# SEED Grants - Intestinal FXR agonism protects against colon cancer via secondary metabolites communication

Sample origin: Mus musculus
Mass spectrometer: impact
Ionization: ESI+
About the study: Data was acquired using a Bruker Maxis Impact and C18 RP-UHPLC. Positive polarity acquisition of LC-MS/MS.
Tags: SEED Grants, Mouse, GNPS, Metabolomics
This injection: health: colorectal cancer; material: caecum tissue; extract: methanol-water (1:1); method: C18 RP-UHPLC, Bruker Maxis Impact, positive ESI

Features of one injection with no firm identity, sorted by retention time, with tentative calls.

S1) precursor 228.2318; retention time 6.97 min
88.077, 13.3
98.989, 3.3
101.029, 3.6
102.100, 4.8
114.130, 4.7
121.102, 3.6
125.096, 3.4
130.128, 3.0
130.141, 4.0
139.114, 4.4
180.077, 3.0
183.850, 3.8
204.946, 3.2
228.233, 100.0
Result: Composition C14H30NO+; not identified further. A better scan would help confirm this.

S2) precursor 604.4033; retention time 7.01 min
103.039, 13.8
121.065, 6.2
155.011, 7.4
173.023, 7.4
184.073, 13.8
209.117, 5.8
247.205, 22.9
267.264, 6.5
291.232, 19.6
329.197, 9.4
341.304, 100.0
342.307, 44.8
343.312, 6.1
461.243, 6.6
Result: Tentatively CCCCCCCCCc1ccc(OCCOCCOCCOCCOCCOCCOCCOCC(=O)O)cc1 (C31H54O10, [M+NH4]+). A better scan would help confirm this.
Structure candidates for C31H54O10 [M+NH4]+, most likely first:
  CCCCCCCCCc1ccc(OCCOCCOCCOCCOCCOCCOCCOCC(=O)O)cc1 (0.50)
  CCC(C)CCC(CC)c1ccc(OCCOCCOCCOCCOCCOCCOCCOCC(=O)O)cc1 (0.05)
  something else (0.45)
Peak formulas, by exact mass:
  103.039 C4H7O3+
  121.065 C8H9O+
  184.073 C9H12O4+•
  209.117 C12H17O3+
  247.205 C17H27O+
  291.232 C19H31O2+
  329.197 C17H29O6+
  341.304 C21H41O3+

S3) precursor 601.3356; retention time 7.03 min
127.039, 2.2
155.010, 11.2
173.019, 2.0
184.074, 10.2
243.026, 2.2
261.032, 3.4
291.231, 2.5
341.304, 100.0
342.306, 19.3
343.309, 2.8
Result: Probably LPI 18:0, C27H53O12P, as [M+H]+.
Peak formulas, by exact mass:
  155.010 C3H8O5P+
  184.074 C9H12O4+•
  341.304 C21H41O3+

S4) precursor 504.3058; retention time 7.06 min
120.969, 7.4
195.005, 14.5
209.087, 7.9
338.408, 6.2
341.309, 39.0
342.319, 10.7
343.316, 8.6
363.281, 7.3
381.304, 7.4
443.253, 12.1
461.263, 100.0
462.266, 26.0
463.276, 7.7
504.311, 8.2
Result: Tentatively the lipid LPE 18:0 (C23H48NO7P, [M+Na]+). A better scan would help confirm this.
Peak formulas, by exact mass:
  120.969 C2H2O4P+
  443.253 C21H41NaO6P+ loss of C2H7NO
  461.263 C21H43NaO7P+ loss of C2H5N
  504.311 C23H48NNaO7P+ precursor

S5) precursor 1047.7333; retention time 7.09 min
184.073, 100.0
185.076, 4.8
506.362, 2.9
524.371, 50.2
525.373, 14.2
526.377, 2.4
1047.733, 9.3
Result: Ion formula probably C52H109N2O14P2+. Class: Glycerophospholipids.
Peak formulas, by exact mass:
  184.073 C5H15NO4P+
  1047.733 C52H109N2O14P2+ precursor

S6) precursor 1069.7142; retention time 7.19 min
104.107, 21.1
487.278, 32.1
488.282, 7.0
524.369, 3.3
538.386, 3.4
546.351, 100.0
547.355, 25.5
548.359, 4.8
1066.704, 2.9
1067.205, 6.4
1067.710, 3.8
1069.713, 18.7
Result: Composition C52H108N2NaO14P2+; not identified further. Some main peaks are unassigned, so the spectrum may be mixed.

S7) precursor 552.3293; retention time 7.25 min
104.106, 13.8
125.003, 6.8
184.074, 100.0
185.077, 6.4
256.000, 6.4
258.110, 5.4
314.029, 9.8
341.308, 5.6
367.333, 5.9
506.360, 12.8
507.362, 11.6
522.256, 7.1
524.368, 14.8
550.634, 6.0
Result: Ion formula probably C26H51NO9P+.
Peak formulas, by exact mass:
  184.074 C5H15NO4P+
  258.110 C8H21NO6P+

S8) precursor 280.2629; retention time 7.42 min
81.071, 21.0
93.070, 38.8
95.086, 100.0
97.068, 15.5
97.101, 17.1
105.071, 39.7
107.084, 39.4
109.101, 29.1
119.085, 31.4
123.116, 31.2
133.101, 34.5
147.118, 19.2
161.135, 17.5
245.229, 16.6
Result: Probably FA 18:2 amide, C18H33NO, as [M+H]+.
Peak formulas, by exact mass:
  93.070 C7H9+ loss of C11H25NO
  95.086 C7H11+ loss of C11H23NO
  97.101 C7H13+ loss of C11H21NO
  109.101 C8H13+ loss of C10H21NO
  119.085 C9H11+ loss of C9H23NO
  123.116 C9H15+ loss of C9H19NO
  133.101 C10H13+ loss of C8H21NO
  147.118 C11H15+ loss of C7H19NO

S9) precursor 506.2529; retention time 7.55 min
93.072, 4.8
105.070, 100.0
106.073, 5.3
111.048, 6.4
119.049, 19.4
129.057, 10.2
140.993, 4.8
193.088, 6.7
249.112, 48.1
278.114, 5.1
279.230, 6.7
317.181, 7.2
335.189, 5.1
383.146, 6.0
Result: Tentatively Cc1ccc(C2OCC(C3OC(c4ccc(C)cc4)OC4COC(c5ccc(C)cc5)OC43)O2)cc1 or a related isomer (C30H32O6, [M+NH4]+).
Structure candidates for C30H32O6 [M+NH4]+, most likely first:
  Cc1ccc(C2OCC(C3OC(c4ccc(C)cc4)OC4COC(c5ccc(C)cc5)OC43)O2)cc1 (0.19)
  something else (0.81)
Peak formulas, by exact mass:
  105.070 C8H9+
  119.049 C8H7O+
  249.112 C14H17O4+

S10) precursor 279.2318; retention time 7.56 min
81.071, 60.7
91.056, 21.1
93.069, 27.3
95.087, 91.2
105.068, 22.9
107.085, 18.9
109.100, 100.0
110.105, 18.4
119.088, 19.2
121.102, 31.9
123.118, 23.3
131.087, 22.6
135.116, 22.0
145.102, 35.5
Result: Composition C18H31O2+; not identified further. A better scan would help confirm this.

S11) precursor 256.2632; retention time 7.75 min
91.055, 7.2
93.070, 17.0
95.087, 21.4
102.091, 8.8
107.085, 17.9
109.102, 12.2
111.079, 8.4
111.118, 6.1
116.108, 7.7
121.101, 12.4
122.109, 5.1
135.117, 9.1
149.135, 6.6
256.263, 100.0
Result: Ion formula probably C16H34NO+.
Peak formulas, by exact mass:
  93.070 C7H9+ loss of C9H25NO
  102.091 C5H12NO+ loss of C11H22
  107.085 C8H11+ loss of C8H23NO
  109.102 C8H13+ loss of C8H21NO
  111.118 C8H15+ loss of C8H19NO
  121.101 C9H13+ loss of C7H21NO
  135.117 C10H15+ loss of C6H19NO
  256.263 C16H34NO+ precursor

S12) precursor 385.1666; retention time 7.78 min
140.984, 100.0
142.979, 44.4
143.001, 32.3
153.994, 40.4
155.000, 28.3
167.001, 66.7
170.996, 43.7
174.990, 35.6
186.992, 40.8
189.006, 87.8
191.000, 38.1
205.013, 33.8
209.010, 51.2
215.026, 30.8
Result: Reads as metal adduct ion.

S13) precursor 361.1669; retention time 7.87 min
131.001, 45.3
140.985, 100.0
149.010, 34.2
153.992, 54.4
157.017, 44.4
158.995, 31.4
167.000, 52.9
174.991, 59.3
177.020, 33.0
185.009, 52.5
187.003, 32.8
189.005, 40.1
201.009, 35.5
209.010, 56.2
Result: Reads as metal adduct ion. A better scan would help confirm this.

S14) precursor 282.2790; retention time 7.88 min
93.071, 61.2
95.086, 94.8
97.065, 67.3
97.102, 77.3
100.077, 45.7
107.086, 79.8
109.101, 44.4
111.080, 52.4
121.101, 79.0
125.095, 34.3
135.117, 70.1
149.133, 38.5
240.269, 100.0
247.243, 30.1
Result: Likely formula C18H35NO ([M+H]+, ion C18H36NO+). Class: Fatty Acyls.
Peak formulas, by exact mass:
  93.071 C7H9+ loss of C11H27NO
  95.086 C7H11+ loss of C11H25NO
  97.065 C6H9O+ loss of C12H27N
  97.102 C7H13+ loss of C11H23NO
  107.086 C8H11+ loss of C10H25NO
  109.101 C8H13+ loss of C10H23NO
  111.080 C7H11O+ loss of C11H25N
  121.101 C9H13+ loss of C9H23NO
  135.117 C10H15+ loss of C8H21NO
  149.133 C11H17+ loss of C7H19NO
  240.269 C16H34N+ loss of C2H2O
  247.243 C18H31+ loss of H2O + NH3

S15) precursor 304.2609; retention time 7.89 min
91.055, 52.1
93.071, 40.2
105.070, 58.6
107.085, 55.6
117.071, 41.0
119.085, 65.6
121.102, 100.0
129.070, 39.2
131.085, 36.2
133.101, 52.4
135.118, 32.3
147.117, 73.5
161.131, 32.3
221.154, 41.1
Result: Composition C18H35NNaO+; not identified further. This ion alone may not settle the call.

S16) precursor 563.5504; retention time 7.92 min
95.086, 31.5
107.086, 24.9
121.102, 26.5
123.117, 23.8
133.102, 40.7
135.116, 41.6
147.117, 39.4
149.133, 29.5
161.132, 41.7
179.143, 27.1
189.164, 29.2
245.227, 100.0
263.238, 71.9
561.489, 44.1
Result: Composition C36H71N2O2+; not identified further. A better scan would help confirm this.
Peak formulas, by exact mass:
  95.086 C7H11+
  107.086 C8H11+
  121.102 C9H13+
  123.117 C9H15+
  133.102 C10H13+
  135.116 C10H15+
  147.117 C11H15+
  149.133 C11H17+
  161.132 C12H17+
  179.143 C12H19O+
  189.164 C14H21+
  245.227 C18H29+

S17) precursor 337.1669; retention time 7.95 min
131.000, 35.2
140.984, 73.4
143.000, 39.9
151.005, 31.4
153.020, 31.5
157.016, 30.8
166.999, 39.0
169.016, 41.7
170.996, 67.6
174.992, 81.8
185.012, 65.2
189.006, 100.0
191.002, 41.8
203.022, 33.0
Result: Reads as metal adduct ion.

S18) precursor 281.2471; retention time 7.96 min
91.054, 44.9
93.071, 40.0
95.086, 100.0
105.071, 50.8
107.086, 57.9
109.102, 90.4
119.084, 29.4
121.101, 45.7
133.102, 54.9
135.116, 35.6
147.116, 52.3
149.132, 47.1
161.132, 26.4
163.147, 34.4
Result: Composition C18H33O2+; not identified further.

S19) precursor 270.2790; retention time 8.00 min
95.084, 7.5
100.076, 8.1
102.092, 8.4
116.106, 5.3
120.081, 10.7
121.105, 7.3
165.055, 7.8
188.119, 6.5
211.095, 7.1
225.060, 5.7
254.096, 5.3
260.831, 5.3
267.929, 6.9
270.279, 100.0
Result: Ion formula probably C17H36NO+.

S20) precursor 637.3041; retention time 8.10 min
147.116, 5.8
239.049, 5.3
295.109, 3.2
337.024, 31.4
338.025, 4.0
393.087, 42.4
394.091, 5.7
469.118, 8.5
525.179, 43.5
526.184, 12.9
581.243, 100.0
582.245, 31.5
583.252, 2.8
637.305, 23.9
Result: Ion formula probably C33H51O8P2+.
Structure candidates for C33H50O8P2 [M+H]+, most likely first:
  CC(C)(C)c1ccc(OP2(=O)OCC3(CO2)COP(=O)(Oc2ccc(C(C)(C)C)cc2C(C)(C)C)OC3)c(C(C)(C)C)c1 (0.47)
  something else (0.53)
Peak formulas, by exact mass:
  337.024 C11H15O8P2+
  393.087 C15H23O8P2+
  469.118 C21H27O8P2+ loss of C12H24
  525.179 C25H35O8P2+ loss of C8H16
  581.243 C29H43O8P2+ loss of C4H8
  637.305 C33H51O8P2+ precursor

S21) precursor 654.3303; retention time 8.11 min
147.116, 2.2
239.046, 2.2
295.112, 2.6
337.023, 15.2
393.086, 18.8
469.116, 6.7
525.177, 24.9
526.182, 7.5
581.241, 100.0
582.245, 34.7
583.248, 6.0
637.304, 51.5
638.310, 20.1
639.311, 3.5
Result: Ion formula probably C33H54NO8P2+. This spectrum alone may not be enough to confirm it.
Structure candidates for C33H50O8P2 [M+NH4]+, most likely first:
  CC(C)(C)c1ccc(OP2(=O)OCC3(CO2)COP(=O)(Oc2ccc(C(C)(C)C)cc2C(C)(C)C)OC3)c(C(C)(C)C)c1 (0.30)
  something else (0.70)
Peak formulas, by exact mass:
  337.023 C11H15O8P2+
  393.086 C15H23O8P2+
  581.241 C29H43O8P2+ loss of C4H11N
  637.304 C33H51O8P2+ loss of NH3

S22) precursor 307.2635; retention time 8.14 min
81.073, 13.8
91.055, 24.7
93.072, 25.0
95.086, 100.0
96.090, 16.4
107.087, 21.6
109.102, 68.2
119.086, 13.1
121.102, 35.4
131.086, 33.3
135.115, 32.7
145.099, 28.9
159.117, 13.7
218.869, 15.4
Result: Tentatively the lipid FA 20:3 (C20H34O2, [M+H]+). A better scan would help confirm this.
Peak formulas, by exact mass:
  95.086 C7H11+
  107.087 C8H11+
  109.102 C8H13+ loss of C12H22O2
  119.086 C9H11+ loss of C11H24O2
  121.102 C9H13+ loss of C11H22O2
  131.086 C10H11+ loss of C10H24O2
  159.117 C12H15+ loss of C8H20O2

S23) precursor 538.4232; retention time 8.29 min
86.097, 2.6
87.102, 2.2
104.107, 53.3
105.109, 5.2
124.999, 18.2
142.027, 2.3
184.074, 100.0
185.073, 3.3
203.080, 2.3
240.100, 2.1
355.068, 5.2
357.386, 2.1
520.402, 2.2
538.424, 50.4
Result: Tentatively the lipid LPC O-20:0 (C28H60NO6P, [M+H]+).
Peak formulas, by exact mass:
  104.107 C5H14NO+
  124.999 C2H6O4P+
  184.074 C5H15NO4P+
  538.424 C28H61NO6P+ precursor

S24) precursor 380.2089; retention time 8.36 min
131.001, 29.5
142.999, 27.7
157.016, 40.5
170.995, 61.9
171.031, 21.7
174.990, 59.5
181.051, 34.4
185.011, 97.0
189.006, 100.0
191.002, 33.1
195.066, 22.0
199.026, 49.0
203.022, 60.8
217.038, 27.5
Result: Reads as metal adduct ion.

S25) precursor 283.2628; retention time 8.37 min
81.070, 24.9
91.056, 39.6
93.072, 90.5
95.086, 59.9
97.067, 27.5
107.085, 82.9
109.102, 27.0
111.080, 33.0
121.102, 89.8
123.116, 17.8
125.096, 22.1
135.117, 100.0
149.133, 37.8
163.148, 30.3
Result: Likely formula C18H34O2 ([M+H]+, ion C18H35O2+). Class: Fatty Acyls.
Peak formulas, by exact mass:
  81.070 C6H9+
  95.086 C7H11+ loss of C11H24O2
  107.085 C8H11+ loss of C10H24O2
  109.102 C8H13+ loss of C10H22O2
  111.080 C7H11O+ loss of C11H24O
  121.102 C9H13+ loss of C9H22O2
  125.096 C8H13O+ loss of C10H22O
  135.117 C10H15+ loss of C8H20O2
  149.133 C11H17+ loss of C7H18O2

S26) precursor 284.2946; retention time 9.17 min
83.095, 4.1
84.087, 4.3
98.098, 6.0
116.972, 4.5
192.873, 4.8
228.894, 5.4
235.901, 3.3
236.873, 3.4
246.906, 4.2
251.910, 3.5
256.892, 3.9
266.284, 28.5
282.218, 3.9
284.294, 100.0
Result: Composition C18H38NO+; not identified further.

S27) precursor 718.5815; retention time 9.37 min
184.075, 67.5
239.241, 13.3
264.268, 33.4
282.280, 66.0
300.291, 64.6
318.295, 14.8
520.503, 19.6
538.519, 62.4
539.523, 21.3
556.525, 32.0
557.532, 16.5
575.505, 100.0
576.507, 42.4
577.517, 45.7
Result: Precursor loses C6H12O6 to 538.519.

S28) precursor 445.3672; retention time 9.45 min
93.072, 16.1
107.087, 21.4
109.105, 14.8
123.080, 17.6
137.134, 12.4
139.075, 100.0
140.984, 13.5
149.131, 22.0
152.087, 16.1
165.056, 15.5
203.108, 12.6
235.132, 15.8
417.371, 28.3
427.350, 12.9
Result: Ion formula probably C29H49O3+.

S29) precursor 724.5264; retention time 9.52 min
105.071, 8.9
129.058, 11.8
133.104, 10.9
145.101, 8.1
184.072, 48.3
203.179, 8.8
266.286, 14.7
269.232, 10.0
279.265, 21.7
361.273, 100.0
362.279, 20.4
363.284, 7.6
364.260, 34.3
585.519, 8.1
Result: Composition C41H75NO7P+; not identified further. Class: Glycerophospholipids. A better scan would help confirm this.
Peak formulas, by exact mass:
  105.071 C8H9+
  129.058 C9H7N+•
  145.101 C11H13+
  203.179 C15H23+
  361.273 C23H37O3+
  364.260 C18H39NO4P+
